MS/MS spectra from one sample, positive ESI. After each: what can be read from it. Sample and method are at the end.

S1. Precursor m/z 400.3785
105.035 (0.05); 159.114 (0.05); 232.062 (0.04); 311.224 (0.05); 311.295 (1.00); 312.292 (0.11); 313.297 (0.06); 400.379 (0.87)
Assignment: Tentative composition C24H50NO3+. It comes off at 7.2 min.
Annotated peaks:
311.295 = C20H39O2+ (loss of C4H11NO)
312.292 = C19H38NO2+ (loss of C5H12O)
400.379 = precursor

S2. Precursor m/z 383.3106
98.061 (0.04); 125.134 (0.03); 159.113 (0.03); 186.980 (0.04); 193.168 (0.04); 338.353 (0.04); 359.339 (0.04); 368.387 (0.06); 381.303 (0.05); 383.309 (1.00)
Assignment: Small ions: 125.134 C9H17+, 98.061 C5H8NO+. It comes off at 7.7 min.

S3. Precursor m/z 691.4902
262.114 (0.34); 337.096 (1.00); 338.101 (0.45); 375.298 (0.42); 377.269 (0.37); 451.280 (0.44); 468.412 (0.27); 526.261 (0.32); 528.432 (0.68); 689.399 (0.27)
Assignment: Not annotated. It comes off at 7.6 min.

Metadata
Organism: Homo sapiens
MS platform: maXis
Sample metadata: clinical group: deceased; extract: 80% methanol; treatment: decomposition of donor body outdoors; method: reverse phase C18, positive ESI, maXis II; material: skin swab
Data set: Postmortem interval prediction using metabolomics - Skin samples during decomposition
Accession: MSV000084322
